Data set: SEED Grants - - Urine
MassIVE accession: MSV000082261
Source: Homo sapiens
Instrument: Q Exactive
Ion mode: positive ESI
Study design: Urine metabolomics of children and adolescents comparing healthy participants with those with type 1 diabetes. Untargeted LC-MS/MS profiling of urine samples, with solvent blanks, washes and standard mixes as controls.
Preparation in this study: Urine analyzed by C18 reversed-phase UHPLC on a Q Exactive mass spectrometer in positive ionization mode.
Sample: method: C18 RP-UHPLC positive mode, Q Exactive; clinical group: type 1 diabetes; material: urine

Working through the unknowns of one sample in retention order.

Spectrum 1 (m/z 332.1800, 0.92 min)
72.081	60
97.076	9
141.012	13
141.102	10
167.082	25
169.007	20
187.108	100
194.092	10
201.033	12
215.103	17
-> [M+H]+ of C14H25N3O6; a weak lead is Asp-Val-Val, CC(C)C(NC(=O)C(NC(=O)C(N)CC(=O)O)C(C)C)C(=O)O or something close to it. Estimated probability 0.51.
Peak assignments: 215.103: C9H15N2O4+ (C5H11NO2 lost); 187.108: C8H15N2O3+ (C6H11NO3 lost); 167.082: C8H11N2O2+ (C6H15NO4 lost); 141.102: C7H13N2O+ (C7H13NO5 lost); 97.076: C5H9N2+; 72.081: C4H10N+
Ranked candidates for C14H25N3O6 [M+H]+: Asp-Val-Val, CC(C)C(NC(=O)C(NC(=O)C(N)CC(=O)O)C(C)C)C(=O)O, p=15%; Val-Asp-Val, CC(C)C(N)C(=O)NC(CC(=O)O)C(=O)NC(C(=O)O)C(C)C, p=3%; something else, p=82%

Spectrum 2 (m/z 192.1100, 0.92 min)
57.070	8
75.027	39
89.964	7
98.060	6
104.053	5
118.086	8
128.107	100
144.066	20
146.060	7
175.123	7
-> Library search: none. Formula: undetermined. By mass alone: 128.107 C7H14NO+, 118.086 C5H12NO2+, 98.060 C5H8NO+, 57.070 C4H9+.

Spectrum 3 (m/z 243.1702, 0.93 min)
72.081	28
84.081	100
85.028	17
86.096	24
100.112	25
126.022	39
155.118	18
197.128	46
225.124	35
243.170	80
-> Ion C12H23N2O3+, likely [M+H]+ of C12H22N2O3; structure open. Estimated probability 0.89.
Peak assignments: 243.170: C12H23N2O3+ precursor; 197.128: C10H17N2O2+ (C2H6O lost); 155.118: C8H15N2O+ (C4H8O2 lost); 100.112: C6H14N+ (C6H9NO3 lost); 86.096: C5H12N+ (C7H11NO3 lost); 85.028: C4H5O2+ (C8H18N2O lost); 84.081: C5H10N+ (C7H13NO3 lost); 72.081: C4H10N+ (C8H13NO3 lost)

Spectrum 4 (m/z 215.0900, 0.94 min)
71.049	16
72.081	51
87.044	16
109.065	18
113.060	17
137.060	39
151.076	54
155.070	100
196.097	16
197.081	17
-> Ion C10H15O5+, likely [M+H]+ of C10H14O5; structure open. Estimated probability 0.78.
Peak assignments: 197.081: C10H13O4+ (H2O lost); 155.070: C8H11O3+ (C2H4O2 lost); 151.076: C9H11O2+ (CH2O2 + H2O lost); 137.060: C8H9O2+ (C2H6O3 lost); 113.060: C6H9O2+ (C4H6O3 lost); 109.065: C7H9O+ (C3H6O4 lost); 87.044: C4H7O2+ (C6H8O3 lost); 71.049: C4H7O+ (C6H8O4 lost)

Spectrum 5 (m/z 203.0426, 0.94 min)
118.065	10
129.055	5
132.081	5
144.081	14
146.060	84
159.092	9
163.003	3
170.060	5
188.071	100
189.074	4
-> Best ion formula, uncertain: C8H8N2NaO3+. This ion alone may not settle the call. Some main peaks are unassigned, so the spectrum may be mixed.

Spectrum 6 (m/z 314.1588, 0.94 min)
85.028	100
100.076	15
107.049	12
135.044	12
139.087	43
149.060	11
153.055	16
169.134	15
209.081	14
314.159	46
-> Ion C15H24NO6+, likely [M+H]+ of C15H23NO6; structure open. Likely class: Fatty Acyls. Estimated probability 0.90.
Peak assignments: 314.159: C15H24NO6+ precursor; 209.081: C11H13O4+ (C4H11NO2 lost); 153.055: C8H9O3+ (C7H15NO3 lost); 149.060: C9H9O2+ (C6H15NO4 lost); 135.044: C8H7O2+ (C7H17NO4 lost); 107.049: C7H7O+; 100.076: C5H10NO+; 85.028: C4H5O2+

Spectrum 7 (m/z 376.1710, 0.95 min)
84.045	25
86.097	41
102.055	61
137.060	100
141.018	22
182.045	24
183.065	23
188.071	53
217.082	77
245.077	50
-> [M+H]+ of C15H25N3O8; a weak lead is Leu-Asp-Glu, CC(C)CC(N)C(=O)NC(CC(=O)O)C(=O)NC(CCC(=O)O)C(=O)O or something close to it. Estimated probability 0.50.
Peak assignments: 245.077: C9H13N2O6+ (C6H13NO2 lost); 217.082: C8H13N2O5+ (C7H13NO3 lost); 188.071: C11H10NO2+ (C4H16N2O6 lost); 183.065: C9H11O4+ (C6H15N3O4 lost); 182.045: C8H8NO4+ (C7H18N2O4 lost); 141.018: C6H5O4+; 137.060: C8H9O2+; 102.055: C4H8NO2+; 86.097: C5H12N+; 84.045: C4H6NO+

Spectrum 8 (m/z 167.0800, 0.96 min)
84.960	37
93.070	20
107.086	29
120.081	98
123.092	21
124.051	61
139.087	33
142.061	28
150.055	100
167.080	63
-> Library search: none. Formula: undetermined. By mass alone: 139.087 C7H11N2O+, 124.051 C5H6N3O+, 123.092 C7H11N2+, 120.081 C8H10N+, 93.070 C7H9+. Possible markers: 120.081 (phenylalanine immonium).
